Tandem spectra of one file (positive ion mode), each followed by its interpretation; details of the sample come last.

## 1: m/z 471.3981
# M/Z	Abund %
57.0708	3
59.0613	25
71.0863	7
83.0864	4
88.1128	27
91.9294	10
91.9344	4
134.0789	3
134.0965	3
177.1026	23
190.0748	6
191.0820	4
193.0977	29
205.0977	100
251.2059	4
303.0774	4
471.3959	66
Small ions: 88.1128 C5H14N+, 71.0863 C5H11+, 59.0613 C2H7N2+. Ranked ion formulas (unconfirmed): C30H51N2O2+ (score 0.15, explains 80%). Observed at 512 s.

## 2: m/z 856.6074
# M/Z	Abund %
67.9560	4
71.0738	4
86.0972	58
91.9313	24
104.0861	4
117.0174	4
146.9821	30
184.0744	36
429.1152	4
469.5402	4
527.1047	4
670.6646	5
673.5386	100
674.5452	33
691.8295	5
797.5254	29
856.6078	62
C45H88NNaO10P+; most likely C45H88NO10P as [M+Na]+. No structure assigned. Another ion of the same compound would help confirm this. Observed at 513 s.
Peak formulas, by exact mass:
  86.0972: C5H12N+
  117.0174: C2H6NaO4+
  146.9821: C2H5NaO4P+
  856.6078: precursor

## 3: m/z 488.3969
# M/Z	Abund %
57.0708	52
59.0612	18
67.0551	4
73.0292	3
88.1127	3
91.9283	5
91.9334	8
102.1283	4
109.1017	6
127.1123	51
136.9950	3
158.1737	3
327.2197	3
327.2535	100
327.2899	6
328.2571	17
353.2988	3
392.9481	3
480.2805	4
Ion formula probably C27H54NO6+. Observed at 513 s.
Peak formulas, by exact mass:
  57.0708: C4H9+
  67.0551: C5H7+
  109.1017: C8H13+
  127.1123: C8H15O+
  327.2535: C19H35O4+
  327.2899: C20H39O3+

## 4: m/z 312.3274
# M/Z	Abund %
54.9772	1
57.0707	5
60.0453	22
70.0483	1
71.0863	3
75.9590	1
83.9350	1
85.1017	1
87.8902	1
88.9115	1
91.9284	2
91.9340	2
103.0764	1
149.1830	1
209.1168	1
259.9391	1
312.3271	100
Ion formula probably C20H42NO+. This scan alone may not settle the call. Observed at 514 s.
Peak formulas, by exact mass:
  57.0707: C4H9+
  60.0453: C2H6NO+
  71.0863: C5H11+
  85.1017: C6H13+
  312.3271: precursor
Possible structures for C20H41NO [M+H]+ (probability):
  N-octadecylacetamide, CCCCCCCCCCCCCCCCCCNC(C)=O 0.07
  4-hexadecylmorpholine, CCCCCCCCCCCCCCCCN1CCOCC1 0.04
  something else 0.89

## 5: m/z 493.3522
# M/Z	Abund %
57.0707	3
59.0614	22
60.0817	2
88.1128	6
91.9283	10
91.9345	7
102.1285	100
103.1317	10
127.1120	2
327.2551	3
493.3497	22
The ion is C27H50NaO6+. This scan alone may not settle the call. Some main peaks are unassigned, so the spectrum may be mixed. Observed at 515 s.

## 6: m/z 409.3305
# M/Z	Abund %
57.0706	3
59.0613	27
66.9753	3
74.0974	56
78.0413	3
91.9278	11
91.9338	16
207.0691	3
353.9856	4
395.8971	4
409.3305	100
Small ions: 74.0974 C4H12N+, 59.0613 C2H7N2+, 57.0706 C4H9+. Observed at 516 s.

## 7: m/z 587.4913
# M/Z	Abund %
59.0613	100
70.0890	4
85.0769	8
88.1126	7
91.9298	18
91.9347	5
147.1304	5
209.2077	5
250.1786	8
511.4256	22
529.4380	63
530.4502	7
Small ions: 88.1126 C5H14N+, 85.0769 C4H9N2+, 59.0613 C2H7N2+. Observed at 518 s.

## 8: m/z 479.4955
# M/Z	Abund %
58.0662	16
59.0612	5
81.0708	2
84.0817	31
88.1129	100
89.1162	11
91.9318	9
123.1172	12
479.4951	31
Ion formula probably C31H63N2O+. Observed at 519 s.
Peak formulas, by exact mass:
  58.0662: C3H8N+
  59.0612: C2H7N2+
  84.0817: C5H10N+
  88.1129: C5H14N+
  123.1172: C9H15+
  479.4951: precursor

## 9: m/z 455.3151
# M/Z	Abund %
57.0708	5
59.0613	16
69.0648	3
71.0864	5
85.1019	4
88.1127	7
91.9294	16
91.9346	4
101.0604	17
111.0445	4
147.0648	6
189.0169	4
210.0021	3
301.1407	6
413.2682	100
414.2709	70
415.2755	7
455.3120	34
Ion formula probably C27H44NaO4+. Observed at 525 s.
Peak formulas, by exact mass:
  57.0708: C4H9+
  71.0864: C5H11+
  85.1019: C6H13+
  101.0604: C5H9O2+
  111.0445: C6H7O2+
  147.0648: C6H11O4+
  301.1407: C16H22NaO4+
  413.2682: C24H38NaO4+
  455.3120: precursor
Possible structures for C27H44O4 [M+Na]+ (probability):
  1-O-hexadecyl 2-O-propan-2-yl benzene-1,2-dicarboxylate, CCCCCCCCCCCCCCCCOC(=O)c1ccccc1C(=O)OC(C)C 0.29
  something else 0.71

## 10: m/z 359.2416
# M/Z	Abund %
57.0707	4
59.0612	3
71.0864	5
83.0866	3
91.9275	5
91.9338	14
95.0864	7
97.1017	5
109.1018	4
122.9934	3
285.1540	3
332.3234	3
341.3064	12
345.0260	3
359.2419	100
The ion is C17H36NaO6+. Another ion of the same compound would help confirm this. Observed at 527 s.

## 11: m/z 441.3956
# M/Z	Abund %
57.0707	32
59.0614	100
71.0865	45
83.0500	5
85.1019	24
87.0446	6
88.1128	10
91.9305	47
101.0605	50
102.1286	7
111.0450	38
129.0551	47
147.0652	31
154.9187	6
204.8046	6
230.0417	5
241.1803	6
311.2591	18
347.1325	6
C27H53O4+; most likely C27H52O4 as [M+H]+. No structure assigned. Observed at 530 s.
Peak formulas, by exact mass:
  57.0707: C4H9+
  71.0865: C5H11+
  83.0500: C5H7O+
  85.1019: C6H13+
  87.0446: C4H7O2+
  101.0605: C5H9O2+
  111.0450: C6H7O2+
  129.0551: C6H9O3+
  147.0652: C6H11O4+
  241.1803: C14H25O3+
  311.2591: C19H35O3+
Possible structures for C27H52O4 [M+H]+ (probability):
  CCCCCCCCCCCCCOC(=O)CCCCC(=O)OCCCCCCCC (in silico) 0.14
  something else 0.86

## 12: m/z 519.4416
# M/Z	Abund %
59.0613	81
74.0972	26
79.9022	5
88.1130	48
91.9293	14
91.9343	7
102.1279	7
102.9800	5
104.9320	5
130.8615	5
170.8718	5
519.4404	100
The ion is C31H60NaO4+. Another ion of the same compound would help confirm this. Some main peaks are unassigned, so the spectrum may be mixed. Observed at 532 s.

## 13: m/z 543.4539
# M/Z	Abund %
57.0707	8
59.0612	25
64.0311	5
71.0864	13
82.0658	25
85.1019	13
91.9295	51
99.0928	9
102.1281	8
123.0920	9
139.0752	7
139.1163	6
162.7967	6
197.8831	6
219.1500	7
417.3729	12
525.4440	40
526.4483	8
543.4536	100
Mass differences fit H2O to 525.4440. Small ions: 102.1281 C6H16N+, 99.0928 C5H11N2+, 85.1019 C6H13+, 82.0658 C5H8N+, 71.0864 C5H11+, 59.0612 C2H7N2+, 57.0707 C4H9+. Observed at 533 s.

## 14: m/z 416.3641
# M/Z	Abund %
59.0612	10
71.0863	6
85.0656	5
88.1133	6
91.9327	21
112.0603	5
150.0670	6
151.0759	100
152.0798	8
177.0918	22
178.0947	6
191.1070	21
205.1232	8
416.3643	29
Small ions: 88.1133 C5H14N+, 71.0863 C5H11+, 59.0612 C2H7N2+. Ranked ion formulas (unconfirmed): C26H46N3O+ (score 0.47, explains 74%). Observed at 534 s.

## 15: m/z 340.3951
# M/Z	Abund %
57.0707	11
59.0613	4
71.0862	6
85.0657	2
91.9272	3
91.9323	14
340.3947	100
Small ions: 71.0862 C5H11+, 59.0613 C2H7N2+, 57.0707 C4H9+. Observed at 537 s.

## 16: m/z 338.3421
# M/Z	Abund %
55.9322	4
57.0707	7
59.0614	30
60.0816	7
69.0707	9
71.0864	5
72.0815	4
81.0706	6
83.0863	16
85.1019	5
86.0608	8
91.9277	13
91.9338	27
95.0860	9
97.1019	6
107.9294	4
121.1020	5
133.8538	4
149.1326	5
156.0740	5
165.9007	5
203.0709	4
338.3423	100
The ion is C22H44NO+. This scan alone may not settle the call. Observed at 549 s.

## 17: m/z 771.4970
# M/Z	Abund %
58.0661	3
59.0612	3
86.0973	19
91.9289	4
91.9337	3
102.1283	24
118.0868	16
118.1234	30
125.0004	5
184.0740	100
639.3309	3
Small ions: 118.1234 C6H16NO+, 118.0868 C5H12NO2+, 102.1283 C6H16N+, 86.0973 C5H12N+. Observed at 549 s.

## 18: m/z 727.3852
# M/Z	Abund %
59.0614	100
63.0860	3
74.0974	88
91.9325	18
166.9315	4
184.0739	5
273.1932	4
Small ions: 74.0974 C4H12N+, 59.0614 C2H7N2+. Observed at 550 s.

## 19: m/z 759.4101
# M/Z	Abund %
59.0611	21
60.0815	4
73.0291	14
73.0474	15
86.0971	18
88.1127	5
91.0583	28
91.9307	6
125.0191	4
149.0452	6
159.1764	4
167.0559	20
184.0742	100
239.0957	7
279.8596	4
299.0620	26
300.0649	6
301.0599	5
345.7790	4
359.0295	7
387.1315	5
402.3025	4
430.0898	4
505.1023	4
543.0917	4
Small ions: 86.0971 C5H12N+, 73.0291 C3H5O2+, 59.0611 C2H7N2+. Observed at 551 s.

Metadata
Source: Homo sapiens
Mass spectrometer: Q-Exactive
Preparation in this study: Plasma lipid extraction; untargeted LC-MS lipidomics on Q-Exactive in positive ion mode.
Method: positive mode LC-MS, Q-Exactive
Material: plasma
Clinical group: normal control
Project: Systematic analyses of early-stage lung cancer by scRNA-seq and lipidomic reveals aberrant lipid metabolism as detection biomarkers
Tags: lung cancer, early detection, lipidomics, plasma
